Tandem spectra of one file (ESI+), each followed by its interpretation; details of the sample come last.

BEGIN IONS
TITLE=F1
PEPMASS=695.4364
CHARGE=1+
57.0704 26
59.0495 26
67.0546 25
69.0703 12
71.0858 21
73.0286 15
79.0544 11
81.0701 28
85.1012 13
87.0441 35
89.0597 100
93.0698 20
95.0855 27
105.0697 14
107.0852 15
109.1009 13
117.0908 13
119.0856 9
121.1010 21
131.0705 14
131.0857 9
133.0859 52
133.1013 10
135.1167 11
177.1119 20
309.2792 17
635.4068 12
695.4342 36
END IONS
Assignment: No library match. Formula candidates: C38H63O11+, score 0.67. The first would be C38H62O11 as [M+H]+. If C38H63O11+: main product ions: 309.2792 C20H37O2+, 135.1167 C10H15+, 133.1013 C10H13+, 131.0857 C10H11+, 131.0705 C6H11O3+, 121.1010 C9H13+, 119.0856 C9H11+, 117.0908 C6H13O2+, 109.1009 C8H13+, 107.0852 C8H11+, 105.0697 C8H9+, 95.0855 C7H11+, 93.0698 C7H9+, 87.0441 C4H7O2+, 85.1012 C6H13+, 81.0701 C6H9+, 79.0544 C6H7+, 73.0286 C3H5O2+, 71.0858 C5H11+, 69.0703 C5H9+, 67.0546 C5H7+, 59.0495 C3H7O+, 57.0704 C4H9+. Retention 8.2 min.

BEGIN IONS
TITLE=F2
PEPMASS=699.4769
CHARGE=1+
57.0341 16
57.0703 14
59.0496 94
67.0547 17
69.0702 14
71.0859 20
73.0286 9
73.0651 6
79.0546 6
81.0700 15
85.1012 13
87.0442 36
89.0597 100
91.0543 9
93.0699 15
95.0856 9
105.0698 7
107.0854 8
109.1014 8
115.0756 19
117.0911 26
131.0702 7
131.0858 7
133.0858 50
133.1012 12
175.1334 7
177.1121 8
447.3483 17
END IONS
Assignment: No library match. No confident formula. By mass alone: 133.1012 C10H13+, 131.0858 C10H11+, 117.0911 C6H13O2+, 115.0756 C6H11O2+, 109.1014 C8H13+, 107.0854 C8H11+, 105.0698 C8H9+, 95.0856 C7H11+, 93.0699 C7H9+, 91.0543 C7H7+, 89.0597 C4H9O2+, 87.0442 C4H7O2+, 85.1012 C6H13+, 81.0700 C6H9+, 79.0546 C6H7+, 73.0651 C4H9O+, 73.0286 C3H5O2+, 71.0859 C5H11+, 69.0702 C5H9+, 67.0547 C5H7+, 59.0496 C3H7O+, 57.0703 C4H9+, 57.0341 C3H5O+. Commonly read as 89.0597 (polyethylene glycol unit), though other structures fit. Retention 8.3 min.

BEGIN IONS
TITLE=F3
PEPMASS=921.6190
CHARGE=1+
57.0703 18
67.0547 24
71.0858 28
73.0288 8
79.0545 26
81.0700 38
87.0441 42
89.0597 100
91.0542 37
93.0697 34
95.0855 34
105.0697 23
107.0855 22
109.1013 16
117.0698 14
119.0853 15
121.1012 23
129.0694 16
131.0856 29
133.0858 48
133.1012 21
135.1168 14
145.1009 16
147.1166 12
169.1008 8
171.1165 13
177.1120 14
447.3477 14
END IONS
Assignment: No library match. No confident formula. By mass alone: 171.1165 C13H15+, 169.1008 C13H13+, 147.1166 C11H15+, 145.1009 C11H13+, 135.1168 C10H15+, 133.1012 C10H13+, 131.0856 C10H11+, 129.0694 C10H9+, 121.1012 C9H13+, 119.0853 C9H11+, 117.0698 C9H9+, 109.1013 C8H13+, 107.0855 C8H11+, 105.0697 C8H9+, 95.0855 C7H11+, 93.0697 C7H9+, 91.0542 C7H7+, 89.0597 C4H9O2+, 87.0441 C4H7O2+, 81.0700 C6H9+, 79.0545 C6H7+, 73.0288 C3H5O2+, 71.0858 C5H11+, 67.0547 C5H7+, 57.0703 C4H9+. Commonly read as 91.0542 (benzyl or tropylium), 89.0597 (polyethylene glycol unit), though other structures fit. Retention 8.4 min.

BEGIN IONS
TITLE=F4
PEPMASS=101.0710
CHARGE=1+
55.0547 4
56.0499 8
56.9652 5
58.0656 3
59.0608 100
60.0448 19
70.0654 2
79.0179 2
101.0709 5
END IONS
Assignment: C4H9N2O+; most likely C4H8N2O as [M+H]+. No structure assigned. Estimated probability 0.79. Retention 8.8 min.
Possible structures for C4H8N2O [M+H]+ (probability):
- 19% N-(1-aminoethenyl)acetamide, C=C(N)NC(C)=O
- 7% N-(methyliminomethyl)acetamide, CN=CNC(C)=O
- 74% none of these
Assigned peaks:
- 56.0499: C3H6N+ (CH3NO lost)
- 59.0608: C2H7N2+ (C2H2O lost)
- 60.0448: C2H6NO+ (C2H3N lost)
- 101.0709: C4H9N2O+ precursor

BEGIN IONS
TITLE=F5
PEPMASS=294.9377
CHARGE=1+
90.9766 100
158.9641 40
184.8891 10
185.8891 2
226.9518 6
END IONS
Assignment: Likely inorganic or metal-containing ion. Estimated probability 0.80. Retention 9.1 min.

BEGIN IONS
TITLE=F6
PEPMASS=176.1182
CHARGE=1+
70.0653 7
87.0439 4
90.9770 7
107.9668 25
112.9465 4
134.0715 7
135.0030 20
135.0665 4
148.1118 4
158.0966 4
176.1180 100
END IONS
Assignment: Best ion formula, uncertain: C10H14N3+. This spectrum alone may not be enough to confirm it. Retention 9.1 min.

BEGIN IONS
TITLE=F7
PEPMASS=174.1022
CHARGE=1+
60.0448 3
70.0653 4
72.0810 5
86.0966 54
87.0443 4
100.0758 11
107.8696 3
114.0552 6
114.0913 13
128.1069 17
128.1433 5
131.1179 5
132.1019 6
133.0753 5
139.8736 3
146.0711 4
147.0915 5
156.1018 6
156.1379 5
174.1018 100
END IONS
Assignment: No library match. No confident formula. By mass alone: 147.0915 C9H11N2+, 146.0711 C8H8N3+, 133.0753 C8H9N2+, 72.0810 C4H10N+, 70.0653 C4H8N+. Retention 9.2 min.

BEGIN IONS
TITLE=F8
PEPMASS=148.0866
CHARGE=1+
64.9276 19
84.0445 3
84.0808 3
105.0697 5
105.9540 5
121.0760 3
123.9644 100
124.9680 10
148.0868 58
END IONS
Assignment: Best ion formula, uncertain: C8H10N3+. This spectrum alone may not be enough to confirm it. Some main peaks are unassigned, so the spectrum may be mixed. Retention 9.3 min.

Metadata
Species: Homo sapiens
Instrument: Q Exactive
Study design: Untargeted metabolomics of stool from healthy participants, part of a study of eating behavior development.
Method: C18 RP-UHPLC, Q Exactive, positive mode
Material: stool
Extract: ethanol-water (9:1)
Clinical group: healthy
Data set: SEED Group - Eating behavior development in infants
Tags: Metabolomics
